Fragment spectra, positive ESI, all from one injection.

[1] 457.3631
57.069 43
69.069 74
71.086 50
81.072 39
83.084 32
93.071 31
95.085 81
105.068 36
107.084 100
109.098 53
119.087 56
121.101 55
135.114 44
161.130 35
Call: Tentative composition C30H49O3+. This scan alone may not settle the call. Observed at 47.3 min.

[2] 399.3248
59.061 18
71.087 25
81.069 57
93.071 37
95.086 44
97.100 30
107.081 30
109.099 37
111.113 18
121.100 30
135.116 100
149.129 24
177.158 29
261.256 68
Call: Tentative composition C27H43O2+. (p = 0.89). Observed at 47.5 min.
Structure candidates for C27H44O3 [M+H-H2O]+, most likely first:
- Calcitriol, C=C1C(=CC=C2CCCC3(C)C2CCC3C(C)CCCC(C)(C)O)CC(O)CC1O, p=0.23
- Secalciferol, C=C1CCC(O)CC1=CC=C1CCCC2(C)C1CCC2C(C)CCC(O)C(C)(C)O, p=0.11
- C=C1CCC(O)C(O)C1=CC=C1CCCC2(C)C1CCC2C(C)CCCC(C)(C)O, p=0.05
- Tacalcitol, C=C1C(=CC=C2CCCC3(C)C2CCC3C(C)CCC(O)C(C)C)CC(O)CC1O, p=0.04
- not listed, p=0.57
Fragment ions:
- 261.256: C19H33+
- 135.116: C10H15+
- 121.100: C9H13+
- 109.099: C8H13+
- 97.100: C7H13+
- 95.086: C7H11+
- 81.069: C6H9+

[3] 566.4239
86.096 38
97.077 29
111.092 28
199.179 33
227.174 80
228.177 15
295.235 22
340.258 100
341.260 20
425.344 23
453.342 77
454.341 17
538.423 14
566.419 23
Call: [M+H]+ of C30H55N5O5; a weak lead is Viscumamide, CCC(C)C1NC(=O)C(CC(C)C)NC(=O)C(C(C)CC)NC(=O)C(CC(C)C)NC(=O)C(CC(C)C)NC1=O or something close to it. Likely class: Carboxylic acids and derivatives. This scan alone may not settle the call. (p = 0.51). Observed at 47.5 min.
Structure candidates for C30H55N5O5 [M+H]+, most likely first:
- CC(C)CC1NC(=O)C(CC(C)C)NC(=O)C(CC(C)C)NC(=O)C(CC(C)C)NC(=O)C(CC(C)C)NC1=O, p=0.28
- Viscumamide, CCC(C)C1NC(=O)C(CC(C)C)NC(=O)C(C(C)CC)NC(=O)C(CC(C)C)NC(=O)C(CC(C)C)NC1=O, p=0.12
- Clavatustide C, CCC(C)C1NC(=O)C(CC(C)C)NC(=O)C(CC(C)C)NC(=O)C(CC(C)C)NC(=O)C(C(C)CC)NC1=O, p=0.07
- not listed, p=0.53
Fragment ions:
- 566.419: C30H56N5O5+ (precursor)
- 454.341: C28H44N3O2+
- 453.342: C24H45N4O4+
- 425.344: C23H45N4O3+
- 340.258: C18H34N3O3+
- 227.174: C12H23N2O2+
- 199.179: C11H23N2O+
- 111.092: C6H11N2+
- 97.077: C5H9N2+
- 86.096: C5H12N+

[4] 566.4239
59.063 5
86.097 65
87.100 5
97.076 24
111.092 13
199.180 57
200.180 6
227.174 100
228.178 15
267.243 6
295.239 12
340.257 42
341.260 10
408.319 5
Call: [M+H]+ of C30H55N5O5; a weak lead is Viscumamide, CCC(C)C1NC(=O)C(CC(C)C)NC(=O)C(C(C)CC)NC(=O)C(CC(C)C)NC(=O)C(CC(C)C)NC1=O or something close to it. (p = 0.51). Observed at 47.5 min.
Structure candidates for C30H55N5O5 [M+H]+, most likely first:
- CC(C)CC1NC(=O)C(CC(C)C)NC(=O)C(CC(C)C)NC(=O)C(CC(C)C)NC(=O)C(CC(C)C)NC1=O, p=0.19
- Viscumamide, CCC(C)C1NC(=O)C(CC(C)C)NC(=O)C(C(C)CC)NC(=O)C(CC(C)C)NC(=O)C(CC(C)C)NC1=O, p=0.13
- Clavatustide C, CCC(C)C1NC(=O)C(CC(C)C)NC(=O)C(CC(C)C)NC(=O)C(CC(C)C)NC(=O)C(C(C)CC)NC1=O, p=0.07
- Cyclo-(L-Ile-Leu-Leu-Leu-Leu), CCC(C)C1NC(=O)C(CC(C)C)NC(=O)C(CC(C)C)NC(=O)C(CC(C)C)NC(=O)C(CC(C)C)NC1=O, p=0.07
- not listed, p=0.54
Fragment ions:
- 408.319: C23H42N3O3+
- 340.257: C18H34N3O3+
- 267.243: C16H31N2O+
- 227.174: C12H23N2O2+
- 199.180: C11H23N2O+
- 111.092: C6H11N2+
- 97.076: C5H9N2+
- 86.097: C5H12N+

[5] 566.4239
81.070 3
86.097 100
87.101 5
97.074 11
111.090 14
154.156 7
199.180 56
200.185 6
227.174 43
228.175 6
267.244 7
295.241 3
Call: [M+H]+ of C30H55N5O5; a weak lead is Viscumamide, CCC(C)C1NC(=O)C(CC(C)C)NC(=O)C(C(C)CC)NC(=O)C(CC(C)C)NC(=O)C(CC(C)C)NC1=O or something close to it. Likely class: Carboxylic acids and derivatives. (p = 0.52). Observed at 47.6 min.
Structure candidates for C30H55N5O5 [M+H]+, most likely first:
- CC(C)CC1NC(=O)C(CC(C)C)NC(=O)C(CC(C)C)NC(=O)C(CC(C)C)NC(=O)C(CC(C)C)NC1=O, p=0.30
- Viscumamide, CCC(C)C1NC(=O)C(CC(C)C)NC(=O)C(C(C)CC)NC(=O)C(CC(C)C)NC(=O)C(CC(C)C)NC1=O, p=0.15
- Clavatustide C, CCC(C)C1NC(=O)C(CC(C)C)NC(=O)C(CC(C)C)NC(=O)C(CC(C)C)NC(=O)C(C(C)CC)NC1=O, p=0.08
- not listed, p=0.47
Fragment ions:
- 267.244: C16H31N2O+
- 228.175: C16H22N+
- 227.174: C12H23N2O2+
- 199.180: C11H23N2O+
- 111.090: C6H11N2+
- 86.097: C5H12N+

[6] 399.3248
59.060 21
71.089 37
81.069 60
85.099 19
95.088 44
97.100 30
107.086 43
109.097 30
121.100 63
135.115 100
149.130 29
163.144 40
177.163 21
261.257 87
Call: Tentative composition C27H43O2+. (p = 0.85). Observed at 47.6 min.
Structure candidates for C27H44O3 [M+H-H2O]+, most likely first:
- Calcitriol, C=C1C(=CC=C2CCCC3(C)C2CCC3C(C)CCCC(C)(C)O)CC(O)CC1O, p=0.09
- Secalciferol, C=C1CCC(O)CC1=CC=C1CCCC2(C)C1CCC2C(C)CCC(O)C(C)(C)O, p=0.07
- C=C1CCC(O)C(O)C1=CC=C1CCCC2(C)C1CCC2C(C)CCCC(C)(C)O, p=0.04
- not listed, p=0.80
Fragment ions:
- 261.257: C19H33+
- 177.163: C13H21+
- 135.115: C10H15+
- 121.100: C9H13+
- 107.086: C8H11+
- 97.100: C7H13+
- 81.069: C6H9+

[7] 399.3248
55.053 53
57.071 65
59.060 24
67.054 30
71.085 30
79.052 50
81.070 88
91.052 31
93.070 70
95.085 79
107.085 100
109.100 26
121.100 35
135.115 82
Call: Tentative composition C27H43O2+. This scan alone may not settle the call. (p = 0.83). Observed at 47.6 min.
Structure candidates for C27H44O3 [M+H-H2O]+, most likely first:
- Calcitriol, C=C1C(=CC=C2CCCC3(C)C2CCC3C(C)CCCC(C)(C)O)CC(O)CC1O, p=0.06
- Secalciferol, C=C1CCC(O)CC1=CC=C1CCCC2(C)C1CCC2C(C)CCC(O)C(C)(C)O, p=0.05
- C=C1CCC(O)C(O)C1=CC=C1CCCC2(C)C1CCC2C(C)CCCC(C)(C)O, p=0.03
- not listed, p=0.86
Fragment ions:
- 121.100: C9H13+
- 109.100: C8H13+
- 107.085: C8H11+
- 95.085: C7H11+
- 93.070: C7H9+
- 81.070: C6H9+
- 71.085: C5H11+
- 67.054: C5H7+
- 57.071: C4H9+
- 55.053: C4H7+

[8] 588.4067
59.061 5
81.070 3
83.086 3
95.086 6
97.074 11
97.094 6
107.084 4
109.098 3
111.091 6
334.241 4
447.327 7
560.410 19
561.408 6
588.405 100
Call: Ion C30H55N5NaO5+, likely [M+Na]+ of C30H55N5O5; structure open. Likely class: Carboxylic acids and derivatives. This ion alone may not settle the call. (p = 0.80). Observed at 47.6 min.
Fragment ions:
- 588.405: C30H55N5NaO5+ (precursor)
- 560.410: C29H55N5NaO4+ loss of CO
- 447.327: C23H44N4NaO3+
- 334.241: C14H32N5O4+
- 111.091: C6H11N2+
- 107.084: C8H11+
- 97.074: C3H10N2Na+
- 95.086: C7H11+
- 83.086: C6H11+
- 81.070: C6H9+
- 59.061: C2H7N2+

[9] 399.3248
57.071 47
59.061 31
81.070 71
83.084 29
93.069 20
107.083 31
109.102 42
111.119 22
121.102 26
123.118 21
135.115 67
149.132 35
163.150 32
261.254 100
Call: Tentative composition C27H43O2+. (p = 0.69). Observed at 47.6 min.
Structure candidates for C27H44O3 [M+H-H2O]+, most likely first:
- Secalciferol, C=C1CCC(O)CC1=CC=C1CCCC2(C)C1CCC2C(C)CCC(O)C(C)(C)O, p=0.09
- Calcitriol, C=C1C(=CC=C2CCCC3(C)C2CCC3C(C)CCCC(C)(C)O)CC(O)CC1O, p=0.04
- C=C1CCC(O)C(O)C1=CC=C1CCCC2(C)C1CCC2C(C)CCCC(C)(C)O, p=0.04
- not listed, p=0.83
Fragment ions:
- 149.132: C11H17+
- 135.115: C10H15+
- 121.102: C9H13+
- 109.102: C8H13+
- 93.069: C7H9+
- 83.084: C6H11+
- 81.070: C6H9+
- 57.071: C4H9+

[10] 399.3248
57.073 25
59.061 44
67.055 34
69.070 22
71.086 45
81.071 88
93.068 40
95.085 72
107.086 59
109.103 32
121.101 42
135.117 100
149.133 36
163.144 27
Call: Tentative composition C27H43O2+. Observed at 47.7 min.

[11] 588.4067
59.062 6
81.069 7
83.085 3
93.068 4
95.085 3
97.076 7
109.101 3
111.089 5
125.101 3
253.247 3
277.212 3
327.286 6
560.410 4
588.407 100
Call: [M+Na]+ of C30H55N5O5; a weak lead is Viscumamide, CCC(C)C1NC(=O)C(CC(C)C)NC(=O)C(C(C)CC)NC(=O)C(CC(C)C)NC(=O)C(CC(C)C)NC1=O or something close to it. Likely class: Carboxylic acids and derivatives. This ion alone may not settle the call. (p = 0.51). Observed at 47.7 min.
Fragment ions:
- 588.407: C30H55N5NaO5+ (precursor)
- 560.410: C29H55N5NaO4+ loss of CO
- 111.089: C4H12N2Na+
- 109.101: C8H13+
- 97.076: C5H9N2+
- 95.085: C7H11+
- 93.068: C7H9+
- 83.085: C6H11+
- 81.069: C6H9+

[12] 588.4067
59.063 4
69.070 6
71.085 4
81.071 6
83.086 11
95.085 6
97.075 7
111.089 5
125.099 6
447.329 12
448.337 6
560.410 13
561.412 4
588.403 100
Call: [M+Na]+ of C30H55N5O5; a weak lead is Viscumamide, CCC(C)C1NC(=O)C(CC(C)C)NC(=O)C(C(C)CC)NC(=O)C(CC(C)C)NC(=O)C(CC(C)C)NC1=O or something close to it. This ion alone may not settle the call. (p = 0.50). Observed at 47.7 min.
Fragment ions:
- 588.403: C30H55N5NaO5+ (precursor)
- 560.410: C29H55N5NaO4+ loss of CO
- 111.089: C4H12N2Na+
- 97.075: C5H9N2+
- 95.085: C7H11+
- 83.086: C6H11+
- 71.085: C5H11+
- 69.070: C5H9+

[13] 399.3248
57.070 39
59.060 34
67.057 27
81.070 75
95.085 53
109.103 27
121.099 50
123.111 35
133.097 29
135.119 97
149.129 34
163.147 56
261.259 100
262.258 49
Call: Tentative composition C27H43O2+. Some main peaks are unassigned, so the spectrum may be mixed. Observed at 47.7 min.

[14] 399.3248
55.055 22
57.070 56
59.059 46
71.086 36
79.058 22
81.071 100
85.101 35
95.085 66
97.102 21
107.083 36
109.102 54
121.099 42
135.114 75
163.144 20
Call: Tentative composition C27H43O2+. Observed at 47.7 min.

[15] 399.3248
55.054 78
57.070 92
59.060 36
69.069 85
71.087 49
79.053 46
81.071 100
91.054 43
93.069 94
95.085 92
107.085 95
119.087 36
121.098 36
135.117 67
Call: Tentative composition C27H43O2+. (p = 0.65). Observed at 47.7 min.
Fragment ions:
- 135.117: C10H15+
- 107.085: C8H11+
- 95.085: C7H11+
- 93.069: C7H9+
- 91.054: C7H7+
- 79.053: C6H7+
- 69.069: C5H9+
- 57.070: C4H9+
- 55.054: C4H7+

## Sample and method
Species: Sarcandra hainanensis
Acquired on: 6520B Q-TOF LC/MS
Study design: UPLC-MS/MS profiling of a Sarcandra hainanensis plant extract to discover lindenane sesquiterpenoids. Runs differ only by the precursor m/z range acquired; there is no comparison between experimental groups.
Material: plant extract
Data set: UPLC-MS/MS data of Sarcandra hainanensis extract
